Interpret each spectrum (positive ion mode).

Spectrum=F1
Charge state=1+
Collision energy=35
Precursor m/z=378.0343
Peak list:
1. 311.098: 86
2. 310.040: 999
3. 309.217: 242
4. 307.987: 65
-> Reads as inorganic or metal-containing ion. A better scan would help confirm this. Elutes at 31.7 min.

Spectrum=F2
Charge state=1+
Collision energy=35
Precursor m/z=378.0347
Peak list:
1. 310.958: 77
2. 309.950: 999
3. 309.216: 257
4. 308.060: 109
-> Reads as inorganic or metal-containing ion. Elutes at 32.0 min.

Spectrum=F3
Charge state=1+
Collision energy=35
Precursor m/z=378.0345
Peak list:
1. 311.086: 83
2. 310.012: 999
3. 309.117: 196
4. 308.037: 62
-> Reads as inorganic or metal-containing ion. A better scan would help confirm this. Elutes at 31.7 min.

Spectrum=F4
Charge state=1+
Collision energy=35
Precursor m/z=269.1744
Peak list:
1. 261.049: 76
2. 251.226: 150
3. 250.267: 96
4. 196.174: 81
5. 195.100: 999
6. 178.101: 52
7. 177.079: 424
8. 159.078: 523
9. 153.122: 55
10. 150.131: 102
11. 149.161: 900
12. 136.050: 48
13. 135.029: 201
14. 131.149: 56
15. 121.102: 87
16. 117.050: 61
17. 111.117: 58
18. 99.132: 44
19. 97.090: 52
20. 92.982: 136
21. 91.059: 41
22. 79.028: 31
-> Best ion formula, uncertain: C15H25O4+. The call may need more than this one scan. Some main peaks are unassigned, so the spectrum may be mixed. Elutes at 31.7 min.

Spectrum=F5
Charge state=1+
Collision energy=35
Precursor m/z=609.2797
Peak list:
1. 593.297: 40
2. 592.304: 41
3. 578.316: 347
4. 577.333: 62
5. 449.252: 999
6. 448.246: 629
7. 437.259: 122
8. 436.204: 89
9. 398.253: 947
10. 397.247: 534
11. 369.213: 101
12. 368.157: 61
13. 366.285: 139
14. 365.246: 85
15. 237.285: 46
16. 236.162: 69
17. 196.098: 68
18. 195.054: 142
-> [M+H]+ of C33H40N2O9; best candidate, uncertain: Reserpine, COC(=O)C1C2CC3c4[nH]c5cc(OC)ccc5c4CCN3CC2CC(OC(=O)c2cc(OC)c(OC)c(OC)c2)C1OC. A better scan would help confirm this. Elutes at 32.0 min.
Candidates for C33H40N2O9 [M+H]+, with the chance of each: Reserpine, COC(=O)C1C2CC3c4[nH]c5cc(OC)ccc5c4CCN3CC2CC(OC(=O)c2cc(OC)c(OC)c(OC)c2)C1OC: 0.52; Methoserpidine, COC(=O)C1C2CC3c4[nH]c5ccc(OC)cc5c4CCN3CC2CC(OC(=O)c2cc(OC)c(OC)c(OC)c2)C1OC: 0.12; not listed: 0.36
Peak assignments: m/z 195.054 C12H7N2O+; m/z 196.098 C10H14NO3+; m/z 437.259 C30H33N2O+; m/z 448.246 C28H34NO4+

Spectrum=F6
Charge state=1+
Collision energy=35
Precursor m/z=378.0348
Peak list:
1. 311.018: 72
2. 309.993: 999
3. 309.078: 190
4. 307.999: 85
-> Reads as inorganic or metal-containing ion. A better scan would help confirm this. Elutes at 31.8 min.

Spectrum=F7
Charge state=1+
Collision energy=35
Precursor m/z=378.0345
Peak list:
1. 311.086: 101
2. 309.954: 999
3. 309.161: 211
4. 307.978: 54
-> Reads as inorganic or metal-containing ion. Elutes at 31.6 min.

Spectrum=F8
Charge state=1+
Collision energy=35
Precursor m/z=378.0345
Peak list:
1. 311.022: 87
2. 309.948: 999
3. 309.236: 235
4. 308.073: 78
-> Reads as inorganic or metal-containing ion. A better scan would help confirm this. Elutes at 31.7 min.

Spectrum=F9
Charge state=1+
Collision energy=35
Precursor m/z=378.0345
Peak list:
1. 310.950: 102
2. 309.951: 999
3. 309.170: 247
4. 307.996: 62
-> Reads as inorganic or metal-containing ion. A better scan would help confirm this. Elutes at 32.0 min.

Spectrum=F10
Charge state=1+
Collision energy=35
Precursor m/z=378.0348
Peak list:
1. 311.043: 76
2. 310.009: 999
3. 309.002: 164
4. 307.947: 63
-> Reads as inorganic or metal-containing ion. A better scan would help confirm this. Elutes at 31.8 min.

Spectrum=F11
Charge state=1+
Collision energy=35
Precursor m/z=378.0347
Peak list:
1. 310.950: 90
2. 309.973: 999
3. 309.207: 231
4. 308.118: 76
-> Reads as inorganic or metal-containing ion. Elutes at 31.6 min.

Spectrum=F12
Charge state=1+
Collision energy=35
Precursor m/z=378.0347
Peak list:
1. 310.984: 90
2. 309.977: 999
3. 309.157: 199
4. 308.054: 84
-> Reads as inorganic or metal-containing ion. A better scan would help confirm this. Elutes at 31.8 min.

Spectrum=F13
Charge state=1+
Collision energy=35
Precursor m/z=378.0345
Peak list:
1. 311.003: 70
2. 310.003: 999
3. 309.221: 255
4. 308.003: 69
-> Reads as inorganic or metal-containing ion. A better scan would help confirm this. Elutes at 31.9 min.

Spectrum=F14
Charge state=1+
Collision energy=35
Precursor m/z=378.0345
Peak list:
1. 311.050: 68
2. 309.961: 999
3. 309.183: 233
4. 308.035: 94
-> Reads as inorganic or metal-containing ion. A better scan would help confirm this. Elutes at 31.9 min.

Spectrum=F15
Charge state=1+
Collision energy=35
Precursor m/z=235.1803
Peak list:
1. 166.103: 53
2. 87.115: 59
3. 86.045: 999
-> Best ion formula, uncertain: C14H23N2O+. Some main peaks are unassigned, so the spectrum may be mixed. Elutes at 31.8 min.

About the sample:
Listed for the study as a whole: Jatropha curcas, blank sample
Acquired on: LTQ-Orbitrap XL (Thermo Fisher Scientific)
Sample metadata: organism: Jatropha curcas; tissue: fruit; isolate: KDRI2022_SE15_JC0001
Project: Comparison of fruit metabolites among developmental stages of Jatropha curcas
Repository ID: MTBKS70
